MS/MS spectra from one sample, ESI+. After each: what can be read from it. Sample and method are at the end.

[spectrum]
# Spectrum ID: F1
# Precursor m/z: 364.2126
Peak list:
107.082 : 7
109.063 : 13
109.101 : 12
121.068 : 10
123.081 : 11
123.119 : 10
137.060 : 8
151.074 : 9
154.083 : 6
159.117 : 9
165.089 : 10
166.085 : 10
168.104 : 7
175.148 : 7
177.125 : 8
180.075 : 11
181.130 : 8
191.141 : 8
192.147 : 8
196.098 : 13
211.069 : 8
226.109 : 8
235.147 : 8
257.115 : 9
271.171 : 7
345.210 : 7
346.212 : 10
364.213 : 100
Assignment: Peaks explained: 196.098 C10H14NO3+, 159.117 C12H15+, 151.074 C9H11O2+, 109.101 C8H13+. Best ion formula, uncertain: C20H30NO5+. Elutes at 4.0 min.

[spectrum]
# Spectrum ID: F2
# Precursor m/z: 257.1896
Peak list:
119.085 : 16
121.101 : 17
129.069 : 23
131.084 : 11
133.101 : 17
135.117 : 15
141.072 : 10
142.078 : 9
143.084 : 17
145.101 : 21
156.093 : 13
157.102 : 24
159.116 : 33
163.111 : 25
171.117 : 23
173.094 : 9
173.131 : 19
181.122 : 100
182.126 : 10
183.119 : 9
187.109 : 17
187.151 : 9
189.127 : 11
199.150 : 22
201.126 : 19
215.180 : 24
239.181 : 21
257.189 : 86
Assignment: Mass differences fit C2H2O to 215.180, C4H8 to 201.126, C5H8 to 189.127. Best ion formula, uncertain: C18H25O+. (p = 0.81). Elutes at 3.8 min.
Possible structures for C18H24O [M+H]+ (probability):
  1,4,6,6,8,8-hexamethyl-2,7-dihydro-1H-as-indacen-3-one, Cc1cc2c(c3c1C(=O)CC3C)C(C)(C)CC2(C)C, p=10%
  CC12CCC3C(C=C4C=CCCC43C)C1CCC2=O, p=9%
  something else, p=81%

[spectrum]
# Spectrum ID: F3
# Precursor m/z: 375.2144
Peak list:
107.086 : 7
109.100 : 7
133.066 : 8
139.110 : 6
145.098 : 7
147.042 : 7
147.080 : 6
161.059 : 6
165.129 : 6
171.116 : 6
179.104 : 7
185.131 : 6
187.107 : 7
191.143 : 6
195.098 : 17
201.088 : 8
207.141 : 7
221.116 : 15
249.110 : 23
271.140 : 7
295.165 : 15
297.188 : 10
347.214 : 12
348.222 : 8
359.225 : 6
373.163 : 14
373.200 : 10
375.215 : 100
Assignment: Fragments: 201.088 C11H14NaO2+, 195.098 C9H16NaO3+, 147.042 C7H8NaO2+, 133.066 C9H9O+, 109.100 C8H13+, 107.086 C8H11+. Best ion formula, uncertain: C20H32NaO5+. (p = 0.78). Elutes at 4.0 min.

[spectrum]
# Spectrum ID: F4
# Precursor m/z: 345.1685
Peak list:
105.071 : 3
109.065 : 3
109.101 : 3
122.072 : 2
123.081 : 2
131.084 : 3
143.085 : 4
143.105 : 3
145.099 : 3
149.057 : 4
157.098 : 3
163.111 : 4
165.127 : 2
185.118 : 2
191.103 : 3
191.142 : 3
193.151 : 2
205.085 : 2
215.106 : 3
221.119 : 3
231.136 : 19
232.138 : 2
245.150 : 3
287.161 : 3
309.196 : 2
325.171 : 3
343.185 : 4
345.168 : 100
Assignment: Small ions: 143.085 C11H11+, 109.101 C8H13+, 105.071 C8H9+. No confident formula. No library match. Elutes at 4.0 min.

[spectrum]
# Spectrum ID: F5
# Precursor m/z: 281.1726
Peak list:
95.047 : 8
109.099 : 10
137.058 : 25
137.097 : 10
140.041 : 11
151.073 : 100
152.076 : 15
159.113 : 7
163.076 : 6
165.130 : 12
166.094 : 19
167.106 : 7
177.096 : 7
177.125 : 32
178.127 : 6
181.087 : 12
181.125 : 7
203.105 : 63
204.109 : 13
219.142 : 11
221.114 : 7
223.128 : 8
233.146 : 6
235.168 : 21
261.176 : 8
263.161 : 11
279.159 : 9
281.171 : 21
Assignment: Mass differences fit H2O to 263.161. Peaks explained: 177.125 C10H18NaO+, 151.073 C7H12NaO2+. Best ion formula, uncertain: C14H26NaO4+. (p = 0.85). Elutes at 3.8 min.
Possible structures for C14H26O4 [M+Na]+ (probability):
  Valproate pivoxil, CCCC(CCC)C(=O)OCOC(=O)C(C)(C)C, p=23%
  something else, p=77%

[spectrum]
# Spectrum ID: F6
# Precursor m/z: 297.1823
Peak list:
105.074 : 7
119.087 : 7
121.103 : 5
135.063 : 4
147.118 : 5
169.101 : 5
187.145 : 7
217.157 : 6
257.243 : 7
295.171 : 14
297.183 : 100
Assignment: The ion is C18H26NaO2+. This ion alone may not settle the call. Elutes at 4.5 min.

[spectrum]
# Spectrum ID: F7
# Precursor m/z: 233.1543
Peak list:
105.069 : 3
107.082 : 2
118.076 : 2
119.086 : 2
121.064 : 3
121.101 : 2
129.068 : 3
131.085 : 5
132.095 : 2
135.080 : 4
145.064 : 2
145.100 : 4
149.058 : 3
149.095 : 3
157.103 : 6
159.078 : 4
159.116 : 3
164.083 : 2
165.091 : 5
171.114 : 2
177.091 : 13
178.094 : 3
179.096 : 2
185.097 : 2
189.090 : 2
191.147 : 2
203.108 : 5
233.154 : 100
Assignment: Mass differences fit C4H8 to 177.091, C5H8 to 165.091. Fragments: 203.108 C13H15O2+, 177.091 C11H13O2+, 165.091 C10H13O2+, 131.085 C10H11+. Ion C15H21O2+, likely [M+H]+ of C15H20O2; structure open. (p = 0.71). Elutes at 5.9 min.

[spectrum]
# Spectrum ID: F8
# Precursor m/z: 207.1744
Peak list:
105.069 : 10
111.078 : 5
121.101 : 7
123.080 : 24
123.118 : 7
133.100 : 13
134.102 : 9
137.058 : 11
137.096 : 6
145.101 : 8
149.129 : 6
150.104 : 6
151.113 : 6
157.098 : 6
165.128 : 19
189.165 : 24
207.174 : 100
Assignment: Mass differences fit C3H6 to 165.128. Peaks explained: 165.128 C11H17O+, 123.118 C9H15+. The ion is C14H23O+. (p = 0.99). Elutes at 5.1 min.

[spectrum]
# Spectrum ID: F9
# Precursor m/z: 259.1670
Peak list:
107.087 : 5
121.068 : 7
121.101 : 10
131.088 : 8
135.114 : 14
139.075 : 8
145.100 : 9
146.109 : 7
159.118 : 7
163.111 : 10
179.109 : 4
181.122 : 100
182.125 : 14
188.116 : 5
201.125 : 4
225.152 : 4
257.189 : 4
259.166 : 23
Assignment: Best ion formula, uncertain: C12H23N2O4+. This spectrum alone may not be enough to confirm it. (p = 0.56). Elutes at 3.7 min.

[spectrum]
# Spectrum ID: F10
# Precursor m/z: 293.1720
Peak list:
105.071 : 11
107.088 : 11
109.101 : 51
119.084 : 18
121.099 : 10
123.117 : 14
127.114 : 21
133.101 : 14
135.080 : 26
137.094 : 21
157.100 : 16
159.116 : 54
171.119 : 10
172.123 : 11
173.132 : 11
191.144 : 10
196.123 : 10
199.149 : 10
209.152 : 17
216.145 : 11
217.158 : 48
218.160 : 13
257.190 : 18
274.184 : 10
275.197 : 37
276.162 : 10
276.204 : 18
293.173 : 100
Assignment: Fragments: 217.158 C15H21O+, 159.116 C12H15+, 109.101 C8H13+. Best ion formula, uncertain: C15H26NaO4+. (p = 0.79). Elutes at 3.8 min.

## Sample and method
Source: Cyanobacteria
Acquired on: maXis
Study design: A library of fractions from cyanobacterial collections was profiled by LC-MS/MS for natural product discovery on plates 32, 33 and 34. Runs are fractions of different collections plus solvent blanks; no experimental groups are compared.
Title: Cyanobacteria Plate 32 33 34
